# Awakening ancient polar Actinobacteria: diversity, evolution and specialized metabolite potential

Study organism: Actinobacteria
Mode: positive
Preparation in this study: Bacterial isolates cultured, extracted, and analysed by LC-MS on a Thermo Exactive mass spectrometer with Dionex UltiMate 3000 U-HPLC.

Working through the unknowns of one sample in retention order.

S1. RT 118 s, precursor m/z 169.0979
169.0971 100 C8H13N2O2+ (precursor)
141.1023 46 C7H13N2O+ (CO lost)
70.0652 27 C4H8N+ (C4H5NO2 lost)
98.0602 11 C5H8NO+ (C3H5NO lost)
125.1077 4 C7H13N2+ (CO2 lost)
121.0763 4 C7H9N2+ (CH4O2 lost)
113.1077 2 C6H13N2+ (C2O2 lost)
96.0810 2 C6H10N+ (C2H3NO2 lost)
124.0762 2 C7H10NO+ (CH3NO lost)
166.8904 2
86.0966 2
109.1251 2
123.0928 2
52.9900 2
73.0904 2
154.0947 2
161.2038 1
75.9980 1
Call: [M+H]+ of C8H12N2O2; best candidate, uncertain: Cyclo(-Ala-Pro), CC1N=C(O)C2CCCN2C1=O. Class: Carboxylic acids and derivatives.
Possible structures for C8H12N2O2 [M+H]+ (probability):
Cyclo(-Ala-Pro), CC1N=C(O)C2CCCN2C1=O (0.68)
CC1C(=O)NC(=O)C2CCCN12 (0.03)
something else (0.29)

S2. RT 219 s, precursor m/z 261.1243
136.0758 100 C8H10NO+
233.1284 49 C13H17N2O2+ (CO lost)
147.0441 18 C9H7O2+
197.1284 16
155.0816 15 C7H11N2O2+
202.2003 8
137.0793 6
257.0154 6
203.0822 5 C11H11N2O2+ (C3H6O lost)
250.0174 5
252.1385 5
256.9772 4
143.8864 4
62.0308 4
210.7765 4
89.8667 4
71.0162 3
199.2226 3
Call: C14H17N2O3+; most likely C14H16N2O3 as [M+H]+. No structure assigned.
Possible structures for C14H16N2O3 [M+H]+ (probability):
cyclo(tyrosyl-prolyl), O=C1NC(Cc2ccc(O)cc2)C(=O)N2CCCC12 (0.15)
something else (0.85)

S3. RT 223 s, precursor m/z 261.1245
136.0759 100 C8H10NO+
233.1286 51 C13H17N2O2+ (CO lost)
147.0443 23 C9H7O2+
155.0818 17 C7H11N2O2+
197.1288 11
202.2014 5
256.9978 4
188.1076 4 C12H14NO+ (C2H3NO2 lost)
252.1329 4
257.0552 4
137.0788 4
113.0711 4
257.1538 3
199.2161 3
229.8960 3
81.9779 3
147.9116 3
161.9810 3
Call: C14H17N2O3+; most likely C14H16N2O3 as [M+H]+. No structure assigned.
Possible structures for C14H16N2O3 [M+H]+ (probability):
cyclo(tyrosyl-prolyl), O=C1NC(Cc2ccc(O)cc2)C(=O)N2CCCC12 (0.15)
something else (0.85)

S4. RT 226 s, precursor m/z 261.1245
136.0760 100 C8H10NO+
233.1286 50 C13H17N2O2+ (CO lost)
155.0817 17 C7H11N2O2+
147.0443 16 C9H7O2+
197.1287 10
137.0791 4
202.1988 3
257.1288 3
234.1310 3
136.0437 3
89.8659 2
188.1078 2
165.9972 2
171.2184 2
257.0547 2
261.1212 2 C14H17N2O3+ (precursor)
Call: C14H17N2O3+; most likely C14H16N2O3 as [M+H]+. No structure assigned.
Possible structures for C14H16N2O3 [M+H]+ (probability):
cyclo(tyrosyl-prolyl), O=C1NC(Cc2ccc(O)cc2)C(=O)N2CCCC12 (0.15)
something else (0.85)

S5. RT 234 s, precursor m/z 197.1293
153.1022 100 C8H13N2O+ (C2H4O lost)
125.0710 42 C6H9N2O+ (C4H8O lost)
170.1367 22
158.0027 21
176.0131 9
163.0865 6 C9H11N2O+ (CH6O lost)
72.0810 4 C4H10N+
153.0659 4 C7H9N2O2+ (C3H8 lost)
125.1155 4
142.1419 4
89.8670 4
171.1120 4
170.9185 3
151.0863 3
126.8649 3
97.0681 3
169.1338 3
50.9810 3
Call: Tentative composition C10H17N2O2+.

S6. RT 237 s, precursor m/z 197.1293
153.1022 100 C8H13N2O+ (C2H4O lost)
170.1366 44
125.0710 39 C6H9N2O+ (C4H8O lost)
158.0027 19
176.0133 10
142.1420 9
153.0659 9 C7H9N2O2+ (C3H8 lost)
72.0808 8 C4H10N+
163.0865 6 C9H11N2O+ (CH6O lost)
73.0842 5
125.1156 5
169.1335 5 C9H17N2O+ (CO lost)
89.8660 5
70.0651 3
192.2129 3
158.8832 3
126.8655 3
54.0181 3
Call: Tentative composition C10H17N2O2+.

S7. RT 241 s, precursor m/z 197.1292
153.1022 100 C8H13N2O+ (C2H4O lost)
170.1368 76
125.0710 41 C6H9N2O+ (C4H8O lost)
158.0028 19
72.0809 15 C4H10N+
125.1155 13
142.1418 12
153.0660 10 C7H9N2O2+ (C3H8 lost)
169.1332 10 C9H17N2O+ (CO lost)
73.0843 8
176.0138 5
89.8660 5
141.1391 4 C8H17N2+ (C2O2 lost)
70.0651 4 C4H8N+
73.9451 4
116.9048 3
85.0374 3
123.0429 3
Call: Tentative composition C10H17N2O2+.

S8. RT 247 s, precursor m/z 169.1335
124.1122 100 C8H14N+ (CH3NO lost)
141.1387 78 C8H17N2+ (CO lost)
169.1337 14 C9H17N2O+ (precursor)
148.9879 5
61.8994 5
125.9186 5
104.1037 5
51.0183 4
91.9047 4
144.1198 4
81.0909 4
143.8937 4
153.1265 4
81.0066 4
Call: C9H17N2O+; most likely C9H16N2O as [M+H]+. No structure assigned. This scan alone may not settle the call.

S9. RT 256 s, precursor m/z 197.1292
153.1024 100 C8H13N2O+ (C2H4O lost)
170.1369 71
125.0712 38 C6H9N2O+ (C4H8O lost)
158.0030 14
72.0809 13 C4H10N+
125.1158 11
169.1340 11 C9H17N2O+ (CO lost)
73.0842 11
142.1422 10
176.0140 8
70.0652 6 C4H8N+
124.1123 4 C8H14N+ (C2H3NO2 lost)
141.1391 4 C8H17N2+ (C2O2 lost)
175.1137 3
63.9476 3
109.1415 3
69.9511 3
95.8984 3
Call: Tentative composition C10H17N2O2+.

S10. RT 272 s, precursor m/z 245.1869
199.1805 100 C11H23N2O+ (CH2O2 lost)
86.0966 90 C5H12N+
198.1317 21
132.1021 17 C6H14NO2+
69.0700 7 C5H9+
181.0972 5
202.2002 4
89.8667 2
130.0657 2
203.0820 2
199.0507 2
Call: [M+H]+ of C12H24N2O3; a weak lead is Isoleucylisoleucine, CCC(C)C(N)C(=O)NC(C(=O)O)C(C)CC or something close to it. Class: Carboxylic acids and derivatives.
Possible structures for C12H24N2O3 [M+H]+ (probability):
H-Leu-Ile-OH, CCC(C)C(NC(=O)C(N)CC(C)C)C(=O)O (0.07)
Isoleucylisoleucine, CCC(C)C(N)C(=O)NC(C(=O)O)C(C)CC (0.07)
Leucylleucine, CC(C)CC(N)C(=O)NC(CC(C)C)C(=O)O (0.05)
H-Ile-Leu-OH, CCC(C)C(N)C(=O)NC(CC(C)C)C(=O)O (0.04)
something else (0.77)

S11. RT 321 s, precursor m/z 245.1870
198.1315 100
86.0965 91 C5H12N+
199.1802 40 C11H23N2O+ (CH2O2 lost)
197.1283 13 C10H17N2O2+ (C2H8O lost)
132.1021 13 C6H14NO2+
181.0969 8
130.0684 7
130.0662 7 C9H8N+
202.1976 6
69.0700 4 C5H9+
129.0660 4
203.0816 4
130.9729 3
228.7379 3
82.0092 3
110.1354 3
121.0068 3
87.9236 3
Call: C12H25N2O3+; most likely C12H24N2O3 as [M+H]+. No structure assigned. Class: Carboxylic acids and derivatives. This scan alone may not settle the call.
Possible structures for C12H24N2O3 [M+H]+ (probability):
H-Leu-Ile-OH, CCC(C)C(NC(=O)C(N)CC(C)C)C(=O)O (0.06)
Isoleucylisoleucine, CCC(C)C(N)C(=O)NC(C(=O)O)C(C)CC (0.06)
Leucylleucine, CC(C)CC(N)C(=O)NC(CC(C)C)C(=O)O (0.05)
H-Ile-Leu-OH, CCC(C)C(N)C(=O)NC(CC(C)C)C(=O)O (0.04)
something else (0.79)

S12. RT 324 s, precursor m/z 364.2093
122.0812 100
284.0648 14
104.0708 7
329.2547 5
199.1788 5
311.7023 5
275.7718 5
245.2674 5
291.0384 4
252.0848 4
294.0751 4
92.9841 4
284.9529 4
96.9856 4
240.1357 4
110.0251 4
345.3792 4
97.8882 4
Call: By mass alone: 122.0812 C4H12NO3+, 104.0708 C4H10NO2+. Formula: undetermined. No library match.

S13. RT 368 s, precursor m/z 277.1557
166.0867 100 C9H12NO2+
149.0237 72 C8H5O3+
250.1635 42
86.0967 29 C5H12N+
120.0812 24 C8H10N+
233.1649 21 C14H21N2O+ (CO2 lost)
136.0763 16 C8H10NO+
137.0794 13
202.1910 11
152.1076 9 C9H14NO+
166.0474 9
257.1353 8
199.2200 6
257.0891 6
89.8631 5
158.0592 5
84.8972 5
250.7189 4
Call: Tentative composition C15H21N2O3+. Class: Carboxylic acids and derivatives.

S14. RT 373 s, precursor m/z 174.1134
86.0964 100 C5H12N+ (C3H4O3 lost)
128.1069 93 C7H14NO+ (CH2O2 lost)
132.1019 41 C6H14NO2+ (C2H2O lost)
72.0445 3
Call: [M+H]+ of C8H15NO3; a weak lead is N-acetyl-l-leucine, CC(=O)NC(CC(C)C)C(=O)O or something close to it. Class: Carboxylic acids and derivatives.
Possible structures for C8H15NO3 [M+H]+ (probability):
N-acetyl-l-leucine, CC(=O)NC(CC(C)C)C(=O)O (0.63)
N-Acetyl-allo-isoleucine, CCC(C)C(NC(C)=O)C(=O)O (0.06)
N-acetyl-d-norleucine, CCCCC(NC(C)=O)C(=O)O (0.06)
something else (0.25)

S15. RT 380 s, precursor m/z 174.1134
86.0965 100 C5H12N+ (C3H4O3 lost)
128.1069 87 C7H14NO+ (CH2O2 lost)
132.1019 38 C6H14NO2+ (C2H2O lost)
72.0445 3
Call: [M+H]+ of C8H15NO3; a weak lead is N-acetyl-l-leucine, CC(=O)NC(CC(C)C)C(=O)O or something close to it. Class: Carboxylic acids and derivatives.
Possible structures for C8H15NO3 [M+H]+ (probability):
N-acetyl-l-leucine, CC(=O)NC(CC(C)C)C(=O)O (0.63)
N-Acetyl-allo-isoleucine, CCC(C)C(NC(C)=O)C(=O)O (0.06)
N-acetyl-d-norleucine, CCCCC(NC(C)=O)C(=O)O (0.06)
something else (0.25)
